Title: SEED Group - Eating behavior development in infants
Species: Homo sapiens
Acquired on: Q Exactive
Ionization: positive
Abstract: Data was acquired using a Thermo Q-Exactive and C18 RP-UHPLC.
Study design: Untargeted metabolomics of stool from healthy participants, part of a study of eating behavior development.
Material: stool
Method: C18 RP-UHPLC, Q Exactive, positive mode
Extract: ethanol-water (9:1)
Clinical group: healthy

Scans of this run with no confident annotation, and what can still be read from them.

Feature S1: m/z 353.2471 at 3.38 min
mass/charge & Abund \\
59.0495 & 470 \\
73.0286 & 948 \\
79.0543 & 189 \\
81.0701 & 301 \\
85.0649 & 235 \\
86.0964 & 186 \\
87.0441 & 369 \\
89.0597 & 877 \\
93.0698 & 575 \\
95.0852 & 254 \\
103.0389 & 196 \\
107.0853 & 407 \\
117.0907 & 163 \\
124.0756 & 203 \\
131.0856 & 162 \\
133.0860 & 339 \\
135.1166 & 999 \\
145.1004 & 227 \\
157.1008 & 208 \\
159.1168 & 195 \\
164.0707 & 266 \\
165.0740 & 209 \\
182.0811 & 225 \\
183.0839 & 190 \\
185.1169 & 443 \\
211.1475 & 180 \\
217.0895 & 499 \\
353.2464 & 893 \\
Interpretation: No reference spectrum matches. No formula scored well. By mass alone: 159.1168 C12H15+, 157.1008 C12H13+, 135.1166 C10H15+, 131.0856 C10H11+, 124.0756 C7H10NO+, 117.0907 C6H13O2+, 107.0853 C8H11+, 103.0389 C4H7O3+, 95.0852 C7H11+, 93.0698 C7H9+, 89.0597 C4H9O2+, 87.0441 C4H7O2+, 86.0964 C5H12N+, 85.0649 C5H9O+, 81.0701 C6H9+, 79.0543 C6H7+, 73.0286 C3H5O2+, 59.0495 C3H7O+. Often a marker: 89.0597 (polyethylene glycol unit), 86.0964 (leucine or isoleucine immonium); isomers are possible.

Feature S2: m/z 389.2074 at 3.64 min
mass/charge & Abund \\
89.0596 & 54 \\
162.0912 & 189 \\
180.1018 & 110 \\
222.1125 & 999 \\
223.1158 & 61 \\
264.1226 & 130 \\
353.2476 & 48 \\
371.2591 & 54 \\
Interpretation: Tentative composition C21H29N2O5+. A better scan would help confirm this. Confidence 0.72.
Annotated peaks: 264.1226 C14H18NO4+; 222.1125 C12H16NO3+; 180.1018 C10H14NO2+; 162.0912 C10H12NO+

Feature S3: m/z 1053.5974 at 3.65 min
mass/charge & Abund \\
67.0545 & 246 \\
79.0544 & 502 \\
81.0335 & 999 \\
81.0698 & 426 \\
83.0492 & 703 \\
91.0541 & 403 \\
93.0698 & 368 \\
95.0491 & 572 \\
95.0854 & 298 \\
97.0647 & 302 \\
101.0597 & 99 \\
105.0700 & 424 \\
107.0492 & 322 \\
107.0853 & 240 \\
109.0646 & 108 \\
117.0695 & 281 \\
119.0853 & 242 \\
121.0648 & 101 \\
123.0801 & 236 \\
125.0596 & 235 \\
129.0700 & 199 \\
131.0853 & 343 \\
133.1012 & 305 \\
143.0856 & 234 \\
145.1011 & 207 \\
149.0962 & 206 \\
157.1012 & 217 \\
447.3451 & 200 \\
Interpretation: Tentative composition C46H94NaO24+. This ion alone may not settle the call. Confidence 0.68.
Annotated peaks: 157.1012 C12H13+; 149.0962 C10H13O+; 145.1011 C11H13+; 143.0856 C11H11+; 131.0853 C10H11+; 129.0700 C10H9+; 125.0596 C7H9O2+; 123.0801 C8H11O+; 121.0648 C8H9O+; 119.0853 C9H11+; 117.0695 C9H9+; 109.0646 C7H9O+; 107.0853 C8H11+; 107.0492 C7H7O+; 105.0700 C8H9+; 101.0597 C5H9O2+; 97.0647 C6H9O+; 95.0854 C7H11+; 95.0491 C6H7O+; 93.0698 C7H9+; 91.0541 C7H7+; 83.0492 C5H7O+; 81.0698 C6H9+; 81.0335 C5H5O+; 79.0544 C6H7+; 67.0545 C5H7+

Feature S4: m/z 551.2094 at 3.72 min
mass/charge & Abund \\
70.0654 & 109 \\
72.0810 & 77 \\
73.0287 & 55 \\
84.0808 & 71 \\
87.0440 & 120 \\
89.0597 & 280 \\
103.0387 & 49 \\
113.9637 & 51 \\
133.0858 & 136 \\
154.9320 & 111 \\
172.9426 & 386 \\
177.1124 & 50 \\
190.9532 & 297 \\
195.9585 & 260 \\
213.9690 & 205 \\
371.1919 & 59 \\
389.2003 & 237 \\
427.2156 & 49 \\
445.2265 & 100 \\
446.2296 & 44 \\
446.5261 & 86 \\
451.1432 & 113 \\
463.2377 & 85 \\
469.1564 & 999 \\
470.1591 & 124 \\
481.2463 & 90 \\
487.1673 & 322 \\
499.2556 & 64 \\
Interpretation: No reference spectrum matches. No formula scored well. By mass alone: 89.0597 C4H9O2+, 87.0440 C4H7O2+, 84.0808 C5H10N+, 73.0287 C3H5O2+, 72.0810 C4H10N+, 70.0654 C4H8N+. Often a marker: 89.0597 (polyethylene glycol unit); isomers are possible.

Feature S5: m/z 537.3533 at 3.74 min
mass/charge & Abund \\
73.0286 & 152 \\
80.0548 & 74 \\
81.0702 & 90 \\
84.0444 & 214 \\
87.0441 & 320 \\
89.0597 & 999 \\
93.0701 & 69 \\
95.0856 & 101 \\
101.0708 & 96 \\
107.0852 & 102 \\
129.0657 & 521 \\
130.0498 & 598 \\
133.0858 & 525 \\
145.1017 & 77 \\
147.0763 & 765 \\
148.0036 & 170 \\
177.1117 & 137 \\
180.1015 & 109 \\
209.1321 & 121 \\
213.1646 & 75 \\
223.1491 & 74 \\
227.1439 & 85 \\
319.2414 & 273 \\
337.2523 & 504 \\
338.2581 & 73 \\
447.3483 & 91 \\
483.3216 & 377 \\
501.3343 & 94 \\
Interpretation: Likely Gln-CA, CC(CCC(=O)NC(CCC(N)=O)C(=O)O)C1CCC2C3C(O)CC4CC(O)CCC4(C)C3CC(O)C12C or a close isomer (C29H48N2O7, [M+H]+). Likely class: Steroids and steroid derivatives. Confidence 0.85.
Annotated peaks: 483.3216 C29H43N2O4+ (3 H2O lost); 227.1439 C16H19O+; 213.1646 C16H21+; 209.1321 C16H17+; 180.1015 C10H14NO2+; 147.0763 C5H11N2O3+; 145.1017 C11H13+; 130.0498 C5H8NO3+; 129.0657 C5H9N2O2+; 107.0852 C8H11+; 101.0708 C4H9N2O+; 95.0856 C7H11+; 93.0701 C7H9+; 87.0441 C4H7O2+; 84.0444 C4H6NO+; 81.0702 C6H9+; 73.0286 C3H5O2+

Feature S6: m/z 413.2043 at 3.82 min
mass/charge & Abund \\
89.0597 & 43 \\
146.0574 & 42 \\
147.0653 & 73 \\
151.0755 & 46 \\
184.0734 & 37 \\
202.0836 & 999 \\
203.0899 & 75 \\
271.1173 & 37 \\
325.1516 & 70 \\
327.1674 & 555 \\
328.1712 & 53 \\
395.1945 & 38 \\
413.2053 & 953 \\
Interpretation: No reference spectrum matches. Tentative formulas, best first: C21H30N2NaO5+ 0.09. By mass alone: 147.0653 C6H11O4+.

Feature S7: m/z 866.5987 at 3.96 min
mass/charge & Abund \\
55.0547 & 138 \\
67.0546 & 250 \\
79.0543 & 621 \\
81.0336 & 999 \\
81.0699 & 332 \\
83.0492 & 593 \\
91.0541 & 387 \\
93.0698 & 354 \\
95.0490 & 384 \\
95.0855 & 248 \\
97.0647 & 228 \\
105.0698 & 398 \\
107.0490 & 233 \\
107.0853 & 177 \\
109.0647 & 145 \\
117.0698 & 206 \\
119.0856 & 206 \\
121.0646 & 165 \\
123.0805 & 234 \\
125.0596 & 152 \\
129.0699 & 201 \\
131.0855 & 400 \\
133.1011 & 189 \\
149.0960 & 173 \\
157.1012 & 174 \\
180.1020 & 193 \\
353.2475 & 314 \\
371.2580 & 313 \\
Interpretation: Tentative composition C48H84NO12+. This ion alone may not settle the call. Confidence 0.73.
Annotated peaks: 371.2580 C24H35O3+; 353.2475 C24H33O2+; 180.1020 C10H14NO2+; 157.1012 C12H13+; 149.0960 C10H13O+; 131.0855 C10H11+; 129.0699 C10H9+; 125.0596 C7H9O2+; 123.0805 C8H11O+; 121.0646 C8H9O+; 119.0856 C9H11+; 117.0698 C9H9+; 109.0647 C7H9O+; 107.0853 C8H11+; 107.0490 C7H7O+; 105.0698 C8H9+; 97.0647 C6H9O+; 95.0855 C7H11+; 95.0490 C6H7O+; 93.0698 C7H9+; 91.0541 C7H7+; 83.0492 C5H7O+; 81.0699 C6H9+; 81.0336 C5H5O+; 79.0543 C6H7+; 67.0546 C5H7+; 55.0547 C4H7+

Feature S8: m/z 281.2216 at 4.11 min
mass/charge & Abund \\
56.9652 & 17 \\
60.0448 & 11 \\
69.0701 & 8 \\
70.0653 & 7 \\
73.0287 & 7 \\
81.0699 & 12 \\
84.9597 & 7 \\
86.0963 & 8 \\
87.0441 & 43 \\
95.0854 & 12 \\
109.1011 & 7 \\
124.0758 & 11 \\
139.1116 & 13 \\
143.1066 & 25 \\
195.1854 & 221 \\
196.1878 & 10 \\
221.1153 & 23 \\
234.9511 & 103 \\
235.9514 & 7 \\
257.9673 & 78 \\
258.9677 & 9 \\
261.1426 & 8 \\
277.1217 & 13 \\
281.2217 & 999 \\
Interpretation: Tentative composition C16H29N2O2+. This ion alone may not settle the call. Confidence 0.55.
Annotated peaks: 281.2217 precursor; 195.1854 C12H23N2+ (C4H6O2 lost); 143.1066 C8H15O2+; 139.1116 C9H15O+; 124.0758 C7H10NO+; 95.0854 C7H11+; 87.0441 C4H7O2+; 81.0699 C6H9+; 60.0448 C2H6NO+

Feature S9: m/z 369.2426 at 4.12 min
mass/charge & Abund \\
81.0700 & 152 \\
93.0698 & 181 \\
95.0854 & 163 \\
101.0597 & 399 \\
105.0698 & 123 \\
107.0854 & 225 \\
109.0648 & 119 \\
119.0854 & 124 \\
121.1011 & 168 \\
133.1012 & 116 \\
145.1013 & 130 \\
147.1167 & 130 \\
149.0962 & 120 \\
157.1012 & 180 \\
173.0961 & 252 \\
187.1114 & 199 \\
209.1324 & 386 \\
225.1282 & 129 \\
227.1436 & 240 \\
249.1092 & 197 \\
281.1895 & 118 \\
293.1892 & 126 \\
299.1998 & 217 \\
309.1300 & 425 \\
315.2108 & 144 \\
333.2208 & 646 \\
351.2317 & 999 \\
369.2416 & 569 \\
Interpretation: Tentative composition C24H33O3+. Confidence 0.84.
Annotated peaks: 369.2416 precursor; 351.2317 C24H31O2+ (H2O lost); 333.2208 C24H29O+ (2 H2O lost); 315.2108 C24H27+ (3 H2O lost); 299.1998 C20H27O2+ (C4H6O lost); 293.1892 C21H25O+ (C3H8O2 lost); 281.1895 C20H25O+ (C4H8O2 lost); 227.1436 C16H19O+; 225.1282 C16H17O+; 209.1324 C16H17+; 187.1114 C13H15O+; 173.0961 C12H13O+; 157.1012 C12H13+; 149.0962 C10H13O+; 147.1167 C11H15+; 145.1013 C11H13+; 121.1011 C9H13+; 119.0854 C9H11+; 109.0648 C7H9O+; 107.0854 C8H11+; 105.0698 C8H9+; 101.0597 C5H9O2+; 95.0854 C7H11+; 93.0698 C7H9+; 81.0700 C6H9+

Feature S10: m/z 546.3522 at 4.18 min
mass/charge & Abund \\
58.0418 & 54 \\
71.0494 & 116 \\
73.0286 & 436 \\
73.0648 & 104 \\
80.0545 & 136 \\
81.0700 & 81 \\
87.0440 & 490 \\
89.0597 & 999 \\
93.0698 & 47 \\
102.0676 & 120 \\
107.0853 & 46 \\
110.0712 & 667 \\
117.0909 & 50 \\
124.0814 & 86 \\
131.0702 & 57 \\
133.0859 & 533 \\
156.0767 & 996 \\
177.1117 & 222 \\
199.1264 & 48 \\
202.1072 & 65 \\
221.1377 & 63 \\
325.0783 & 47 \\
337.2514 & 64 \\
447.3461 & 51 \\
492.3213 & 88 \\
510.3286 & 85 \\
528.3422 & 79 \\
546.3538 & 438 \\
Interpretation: Likely His-CA, CC(CCC(=O)NC(Cc1cnc[nH]1)C(=O)O)C1CCC2C3C(O)CC4CC(O)CCC4(C)C3CC(O)C12C or a close isomer (C30H47N3O6, [M+H]+). Likely class: Steroids and steroid derivatives. Confidence 0.79.
Annotated peaks: 546.3538 precursor; 528.3422 C30H46N3O5+ (H2O lost); 492.3213 C30H42N3O3+ (3 H2O lost); 447.3461 C28H47O4+ (C2HN3O2 lost); 202.1072 C9H16NO4+; 156.0767 C6H10N3O2+; 131.0702 C6H11O3+; 117.0909 C6H13O2+; 110.0712 C5H8N3+; 107.0853 C8H11+; 93.0698 C7H9+; 87.0440 C4H7O2+; 81.0700 C6H9+; 73.0648 C4H9O+; 73.0286 C3H5O2+; 71.0494 C4H7O+

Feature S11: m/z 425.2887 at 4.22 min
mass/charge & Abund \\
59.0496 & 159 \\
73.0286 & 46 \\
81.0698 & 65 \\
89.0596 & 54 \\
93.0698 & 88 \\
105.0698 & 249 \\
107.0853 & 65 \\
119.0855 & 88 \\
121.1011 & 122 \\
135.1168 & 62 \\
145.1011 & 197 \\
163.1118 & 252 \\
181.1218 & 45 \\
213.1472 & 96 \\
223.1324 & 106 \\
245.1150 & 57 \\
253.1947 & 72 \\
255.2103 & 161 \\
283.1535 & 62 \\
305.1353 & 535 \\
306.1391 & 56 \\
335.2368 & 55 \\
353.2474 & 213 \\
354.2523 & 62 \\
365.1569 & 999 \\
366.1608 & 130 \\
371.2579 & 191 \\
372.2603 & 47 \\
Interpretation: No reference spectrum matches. No formula scored well. Mass differences fit 3 H2O to 371.2579. By mass alone: 163.1118 C11H15O+, 145.1011 C11H13+, 135.1168 C10H15+, 121.1011 C9H13+, 119.0855 C9H11+, 107.0853 C8H11+, 105.0698 C8H9+, 93.0698 C7H9+, 89.0596 C4H9O2+, 81.0698 C6H9+, 59.0496 C3H7O+.

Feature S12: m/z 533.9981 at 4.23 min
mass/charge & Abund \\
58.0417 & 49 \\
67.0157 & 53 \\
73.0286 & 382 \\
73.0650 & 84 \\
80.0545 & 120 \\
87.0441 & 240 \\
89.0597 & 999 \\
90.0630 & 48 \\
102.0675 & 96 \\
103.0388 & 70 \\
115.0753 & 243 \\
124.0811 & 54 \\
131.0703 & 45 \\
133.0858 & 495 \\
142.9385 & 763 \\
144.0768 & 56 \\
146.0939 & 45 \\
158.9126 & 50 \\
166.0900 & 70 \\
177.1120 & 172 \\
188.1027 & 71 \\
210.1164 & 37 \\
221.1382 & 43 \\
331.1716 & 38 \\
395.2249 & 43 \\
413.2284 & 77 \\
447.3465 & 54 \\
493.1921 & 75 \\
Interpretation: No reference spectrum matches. No formula scored well. By mass alone: 144.0768 C5H10N3O2+, 115.0753 C6H11O2+, 103.0388 C4H7O3+, 89.0597 C4H9O2+, 87.0441 C4H7O2+, 73.0650 C4H9O+, 73.0286 C3H5O2+. Often a marker: 89.0597 (polyethylene glycol unit); isomers are possible.

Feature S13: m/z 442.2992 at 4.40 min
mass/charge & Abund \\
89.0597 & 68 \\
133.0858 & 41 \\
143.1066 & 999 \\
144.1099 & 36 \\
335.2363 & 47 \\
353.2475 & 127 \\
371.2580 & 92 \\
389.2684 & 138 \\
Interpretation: Tentatively CCCCCC(=O)OCCOCCOCCOCCOCCOCCOCCO (C20H40O9, [M+NH4]+). Confidence 0.60.
Annotated peaks: 143.1066 C8H15O2+; 89.0597 C4H9O2+
Chance of each structure for C20H40O9 [M+NH4]+: CCCCCC(=O)OCCOCCOCCOCCOCCOCCOCCO (0.60); not listed (0.40)

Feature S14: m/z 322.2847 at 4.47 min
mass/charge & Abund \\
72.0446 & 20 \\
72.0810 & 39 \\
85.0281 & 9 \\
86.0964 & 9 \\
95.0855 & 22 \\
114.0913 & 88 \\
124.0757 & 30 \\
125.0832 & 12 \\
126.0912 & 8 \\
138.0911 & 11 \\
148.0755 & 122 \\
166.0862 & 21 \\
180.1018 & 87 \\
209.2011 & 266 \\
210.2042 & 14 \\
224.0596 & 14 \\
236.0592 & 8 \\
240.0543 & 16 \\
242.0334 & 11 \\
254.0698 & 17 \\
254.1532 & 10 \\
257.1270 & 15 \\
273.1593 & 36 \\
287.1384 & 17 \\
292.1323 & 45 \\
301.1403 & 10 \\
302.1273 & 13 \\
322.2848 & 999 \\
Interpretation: Ion C19H36N3O+, likely [M+H]+ of C19H35N3O; structure open. Confidence 0.79.
Annotated peaks: 322.2848 precursor; 209.2011 C13H25N2+; 148.0755 C9H10NO+; 138.0911 C8H12NO+; 124.0757 C7H10NO+; 114.0913 C6H12NO+; 95.0855 C7H11+; 72.0810 C4H10N+; 72.0446 C3H6NO+

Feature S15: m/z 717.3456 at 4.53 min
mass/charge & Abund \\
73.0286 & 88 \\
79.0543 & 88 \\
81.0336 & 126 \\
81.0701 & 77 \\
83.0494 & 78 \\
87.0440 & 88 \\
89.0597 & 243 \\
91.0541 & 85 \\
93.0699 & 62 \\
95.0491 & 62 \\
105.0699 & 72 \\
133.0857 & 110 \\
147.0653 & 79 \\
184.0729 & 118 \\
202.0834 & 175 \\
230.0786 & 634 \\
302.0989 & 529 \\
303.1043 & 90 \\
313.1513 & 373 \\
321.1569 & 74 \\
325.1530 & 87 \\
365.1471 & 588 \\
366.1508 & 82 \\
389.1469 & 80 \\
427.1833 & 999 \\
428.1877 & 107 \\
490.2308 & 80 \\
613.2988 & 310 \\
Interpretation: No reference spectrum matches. No formula scored well. By mass alone: 147.0653 C6H11O4+, 105.0699 C8H9+, 95.0491 C6H7O+, 93.0699 C7H9+, 91.0541 C7H7+, 89.0597 C4H9O2+, 87.0440 C4H7O2+, 83.0494 C5H7O+, 81.0701 C6H9+, 81.0336 C5H5O+, 79.0543 C6H7+, 73.0286 C3H5O2+. Often a marker: 89.0597 (polyethylene glycol unit); isomers are possible.

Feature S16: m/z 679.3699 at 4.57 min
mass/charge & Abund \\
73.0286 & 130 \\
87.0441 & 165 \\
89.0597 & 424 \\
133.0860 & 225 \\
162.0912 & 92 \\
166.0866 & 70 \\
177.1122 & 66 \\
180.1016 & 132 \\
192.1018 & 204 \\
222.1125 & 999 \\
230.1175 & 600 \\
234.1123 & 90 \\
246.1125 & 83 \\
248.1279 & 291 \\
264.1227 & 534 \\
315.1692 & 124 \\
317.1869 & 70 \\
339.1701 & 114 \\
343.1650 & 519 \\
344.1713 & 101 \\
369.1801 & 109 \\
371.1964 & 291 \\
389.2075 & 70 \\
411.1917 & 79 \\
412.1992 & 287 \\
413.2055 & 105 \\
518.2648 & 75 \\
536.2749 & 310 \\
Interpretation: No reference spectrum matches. Tentative formulas, best first: C37H51N4O8+ 0.09. By mass alone: 166.0866 C9H12NO2+, 89.0597 C4H9O2+, 87.0441 C4H7O2+, 73.0286 C3H5O2+. Often a marker: 89.0597 (polyethylene glycol unit); isomers are possible.

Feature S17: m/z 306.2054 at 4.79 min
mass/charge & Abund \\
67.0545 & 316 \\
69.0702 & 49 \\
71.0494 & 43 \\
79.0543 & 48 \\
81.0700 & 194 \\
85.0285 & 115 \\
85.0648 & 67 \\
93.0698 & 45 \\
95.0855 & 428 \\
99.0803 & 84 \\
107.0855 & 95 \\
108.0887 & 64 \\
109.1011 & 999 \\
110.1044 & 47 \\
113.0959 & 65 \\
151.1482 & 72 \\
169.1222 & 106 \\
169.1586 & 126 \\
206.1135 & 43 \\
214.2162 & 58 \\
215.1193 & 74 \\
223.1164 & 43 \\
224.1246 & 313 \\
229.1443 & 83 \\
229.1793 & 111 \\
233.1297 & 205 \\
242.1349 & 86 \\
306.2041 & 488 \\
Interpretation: Tentative composition C18H28NO3+. Confidence 0.68.
Annotated peaks: 306.2041 precursor; 229.1793 C13H25O3+ (C5H3N lost); 169.1586 C11H21O+; 169.1222 C10H17O2+; 151.1482 C11H19+; 113.0959 C7H13O+; 109.1011 C8H13+; 107.0855 C8H11+; 99.0803 C6H11O+; 95.0855 C7H11+; 93.0698 C7H9+; 85.0648 C5H9O+; 85.0285 C4H5O2+; 81.0700 C6H9+; 79.0543 C6H7+; 71.0494 C4H7O+; 69.0702 C5H9+; 67.0545 C5H7+

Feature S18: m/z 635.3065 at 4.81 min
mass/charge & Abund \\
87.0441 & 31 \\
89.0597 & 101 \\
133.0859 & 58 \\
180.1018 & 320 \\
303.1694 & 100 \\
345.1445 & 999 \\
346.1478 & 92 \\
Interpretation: Ion C34H43N4O8+, likely [M+H]+ of C34H42N4O8; structure open. Likely class: Tetrapyrroles and derivatives. Confidence 0.85.
Annotated peaks: 345.1445 C18H21N2O5+; 303.1694 C17H23N2O3+; 180.1018 C10H14NO2+

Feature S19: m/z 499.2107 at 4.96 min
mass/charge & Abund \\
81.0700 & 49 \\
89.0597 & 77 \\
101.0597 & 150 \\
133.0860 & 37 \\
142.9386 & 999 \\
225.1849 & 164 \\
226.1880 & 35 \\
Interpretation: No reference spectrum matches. No formula scored well. By mass alone: 101.0597 C5H9O2+, 89.0597 C4H9O2+.
